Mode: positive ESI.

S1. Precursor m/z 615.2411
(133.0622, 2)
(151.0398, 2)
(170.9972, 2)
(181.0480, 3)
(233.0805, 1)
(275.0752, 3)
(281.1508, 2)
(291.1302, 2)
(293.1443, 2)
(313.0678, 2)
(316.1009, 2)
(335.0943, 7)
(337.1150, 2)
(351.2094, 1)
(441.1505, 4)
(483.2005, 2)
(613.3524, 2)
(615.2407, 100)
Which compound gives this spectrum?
Tentative composition C30H40NaO12+. Confidence 0.83. RT = 229 s.
Peak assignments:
615.2407 = precursor
441.1505 = C22H26NaO8+
335.0943 = C11H20NaO10+
313.0678 = C15H14NaO6+
281.1508 = C17H22NaO2+
233.0805 = C13H13O4+
181.0480 = C7H10NaO4+
151.0398 = C8H7O3+
133.0622 = C7H10NaO+

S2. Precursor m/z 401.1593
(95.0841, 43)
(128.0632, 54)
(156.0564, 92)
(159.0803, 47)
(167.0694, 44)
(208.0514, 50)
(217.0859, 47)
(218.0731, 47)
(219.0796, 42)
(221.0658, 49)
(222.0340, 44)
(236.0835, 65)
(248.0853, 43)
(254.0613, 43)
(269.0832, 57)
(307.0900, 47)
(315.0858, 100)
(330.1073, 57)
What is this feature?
C22H25O7+; most likely C22H24O7 as [M+H]+. No structure assigned. RT = 230 s

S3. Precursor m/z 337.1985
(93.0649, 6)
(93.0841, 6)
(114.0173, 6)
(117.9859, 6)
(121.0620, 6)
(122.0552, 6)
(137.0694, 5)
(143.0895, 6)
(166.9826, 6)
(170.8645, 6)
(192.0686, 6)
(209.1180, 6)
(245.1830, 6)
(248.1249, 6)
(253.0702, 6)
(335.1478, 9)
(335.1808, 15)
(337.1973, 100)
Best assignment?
Tentative composition C17H30NaO5+. The call may need more than this one scan. RT = 231 s

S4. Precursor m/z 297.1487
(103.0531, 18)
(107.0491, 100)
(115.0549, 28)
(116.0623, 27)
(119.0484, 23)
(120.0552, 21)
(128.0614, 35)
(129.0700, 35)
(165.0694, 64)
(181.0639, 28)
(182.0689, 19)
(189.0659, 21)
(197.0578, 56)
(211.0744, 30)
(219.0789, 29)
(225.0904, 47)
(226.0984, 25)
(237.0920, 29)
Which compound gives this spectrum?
C19H21O3+; most likely C19H20O3 as [M+H]+. No structure assigned. Confidence 0.79. RT = 232 s.
Peak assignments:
237.0920 = C16H13O2+ (C3H8O lost)
226.0984 = C15H14O2+•
225.0904 = C15H13O2+ (C4H8O lost)
219.0789 = C16H11O+ (C3H10O2 lost)
211.0744 = C14H11O2+ (C5H10O lost)
181.0639 = C13H9O+
165.0694 = C13H9+
129.0700 = C10H9+
128.0614 = C10H8+•
119.0484 = C8H7O+
116.0623 = C9H8+•
115.0549 = C9H7+
107.0491 = C7H7O+

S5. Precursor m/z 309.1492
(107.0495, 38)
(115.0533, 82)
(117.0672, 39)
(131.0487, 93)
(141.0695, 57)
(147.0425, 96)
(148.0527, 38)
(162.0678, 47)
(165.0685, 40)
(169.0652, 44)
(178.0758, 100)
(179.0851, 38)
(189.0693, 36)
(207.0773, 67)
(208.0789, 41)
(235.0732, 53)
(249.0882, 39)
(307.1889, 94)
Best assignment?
Tentative composition C20H21O3+. RT = 244 s

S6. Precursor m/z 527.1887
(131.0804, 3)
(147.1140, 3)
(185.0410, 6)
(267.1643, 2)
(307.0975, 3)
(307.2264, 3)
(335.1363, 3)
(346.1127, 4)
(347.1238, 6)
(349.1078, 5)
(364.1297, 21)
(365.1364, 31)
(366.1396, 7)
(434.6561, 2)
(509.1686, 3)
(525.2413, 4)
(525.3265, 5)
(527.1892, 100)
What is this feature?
Tentative composition C26H32NaO10+. Confidence 0.83. RT = 247 s.
Peak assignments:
527.1892 = precursor
365.1364 = C20H22NaO5+
364.1297 = C20H21NaO5+•
347.1238 = C20H20NaO4+
307.0975 = C19H15O4+
185.0410 = C6H10NaO5+

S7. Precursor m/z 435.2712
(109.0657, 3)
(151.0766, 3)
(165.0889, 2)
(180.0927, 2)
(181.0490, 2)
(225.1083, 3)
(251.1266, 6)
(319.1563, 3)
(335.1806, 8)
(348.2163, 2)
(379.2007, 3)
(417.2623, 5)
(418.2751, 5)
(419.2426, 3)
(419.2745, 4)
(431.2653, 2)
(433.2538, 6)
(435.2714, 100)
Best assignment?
Tentative composition C23H40NaO6+. RT = 248 s

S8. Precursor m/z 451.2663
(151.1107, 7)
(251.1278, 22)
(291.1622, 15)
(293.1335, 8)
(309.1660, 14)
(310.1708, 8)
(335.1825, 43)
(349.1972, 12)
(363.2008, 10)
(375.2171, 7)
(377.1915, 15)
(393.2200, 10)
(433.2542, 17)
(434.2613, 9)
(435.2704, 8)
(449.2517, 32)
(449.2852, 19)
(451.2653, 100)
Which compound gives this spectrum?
Mass differences fit H2O to 433.2542. RT = 249 s

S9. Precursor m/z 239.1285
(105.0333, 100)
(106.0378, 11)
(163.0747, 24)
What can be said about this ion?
C13H19O4+; most likely C13H18O4 as [M+H]+. No structure assigned. This scan alone may not settle the call. Confidence 0.75. RT = 250 s.
Peak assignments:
163.0747 = C10H11O2+ (C3H8O2 lost)
105.0333 = C7H5O+
Chance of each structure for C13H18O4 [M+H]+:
1-(2-hydroxypropoxy)propan-2-yl benzoate, CC(O)COCC(C)OC(=O)c1ccccc1 (6%)
2-(2-hydroxypropoxy)propyl benzoate, CC(O)COC(C)COC(=O)c1ccccc1 (5%)
3-(3-hydroxypropoxy)propyl benzoate, O=C(OCCCOCCCO)c1ccccc1 (4%)
not listed (85%)

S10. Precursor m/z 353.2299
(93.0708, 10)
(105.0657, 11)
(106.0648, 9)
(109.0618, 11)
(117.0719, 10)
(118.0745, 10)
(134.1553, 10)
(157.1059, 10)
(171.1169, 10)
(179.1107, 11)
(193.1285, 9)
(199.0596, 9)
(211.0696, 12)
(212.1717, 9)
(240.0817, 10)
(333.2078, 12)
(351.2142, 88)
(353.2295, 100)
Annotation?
Small ions: 171.1169 C13H15+, 106.0648 C7H8N+, 105.0657 C3H9N2O2+, 93.0708 C7H9+. RT = 253 s

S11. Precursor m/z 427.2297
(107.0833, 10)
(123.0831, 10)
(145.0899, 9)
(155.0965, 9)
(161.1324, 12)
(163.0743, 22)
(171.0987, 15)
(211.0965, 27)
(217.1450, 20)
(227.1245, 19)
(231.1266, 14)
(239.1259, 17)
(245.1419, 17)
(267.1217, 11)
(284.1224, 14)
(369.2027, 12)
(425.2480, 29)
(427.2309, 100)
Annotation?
Tentative composition C20H36NaO8+. This ion alone may not settle the call. RT = 253 s

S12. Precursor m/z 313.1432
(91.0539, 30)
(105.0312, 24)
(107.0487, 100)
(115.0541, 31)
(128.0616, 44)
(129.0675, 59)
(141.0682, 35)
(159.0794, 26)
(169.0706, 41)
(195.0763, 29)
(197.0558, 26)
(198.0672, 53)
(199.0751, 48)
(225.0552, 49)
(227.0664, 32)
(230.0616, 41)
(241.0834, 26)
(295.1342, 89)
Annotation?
C19H21O4+; most likely C19H20O4 as [M+H]+. No structure assigned. Much of the strong signal is not assigned to this ion. RT = 258 s

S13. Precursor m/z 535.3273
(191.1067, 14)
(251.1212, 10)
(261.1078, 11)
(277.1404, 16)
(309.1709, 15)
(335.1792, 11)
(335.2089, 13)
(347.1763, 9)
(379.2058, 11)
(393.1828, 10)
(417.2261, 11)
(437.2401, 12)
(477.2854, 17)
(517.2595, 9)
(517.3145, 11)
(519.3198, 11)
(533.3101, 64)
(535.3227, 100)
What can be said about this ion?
Mass differences fit H2O to 517.3145. RT = 259 s

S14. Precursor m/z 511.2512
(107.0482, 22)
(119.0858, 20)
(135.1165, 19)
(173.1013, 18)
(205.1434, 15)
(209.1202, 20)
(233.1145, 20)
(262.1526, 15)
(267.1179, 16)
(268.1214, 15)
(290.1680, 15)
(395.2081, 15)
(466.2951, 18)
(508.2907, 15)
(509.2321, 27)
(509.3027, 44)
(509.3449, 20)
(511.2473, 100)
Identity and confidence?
Tentative composition C22H35N6O8+. The call may need more than this one scan. Confidence 0.58. RT = 260 s.
Peak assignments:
511.2473 = precursor
268.1214 = C16H16N2O2+•
209.1202 = C15H15N+•
135.1165 = C10H15+
119.0858 = C9H11+
107.0482 = C7H7O+
Chance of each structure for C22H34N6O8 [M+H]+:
CC(NC(=O)C1CCCN1C(=O)CNC(=O)C1CC(O)CN1C(=O)C1CCCN1C(=O)CN)C(=O)O (39%)
not listed (61%)

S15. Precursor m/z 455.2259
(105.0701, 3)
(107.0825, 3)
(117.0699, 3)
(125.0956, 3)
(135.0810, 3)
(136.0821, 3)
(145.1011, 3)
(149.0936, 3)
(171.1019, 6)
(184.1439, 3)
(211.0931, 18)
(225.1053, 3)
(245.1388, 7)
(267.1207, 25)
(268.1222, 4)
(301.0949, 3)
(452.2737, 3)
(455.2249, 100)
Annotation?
Tentative composition C21H36NaO9+. This scan alone may not settle the call. Confidence 0.80. RT = 261 s.
Peak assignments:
455.2249 = precursor
267.1207 = C12H20NaO5+
245.1388 = C12H21O5+
211.0931 = C9H16NaO4+
171.1019 = C9H15O3+
149.0936 = C8H14NaO+
145.1011 = C11H13+
135.0810 = C9H11O+
125.0956 = C8H13O+
117.0699 = C9H9+
105.0701 = C8H9+

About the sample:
Organism listed for the study: Homo sapiens
Acquired on: maXis
Preparation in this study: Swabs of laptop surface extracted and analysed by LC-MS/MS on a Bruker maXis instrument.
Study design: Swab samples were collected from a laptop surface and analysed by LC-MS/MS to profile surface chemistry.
Material: laptop surface swab
Setting: laptop surface
Title: laptop v3
Accession: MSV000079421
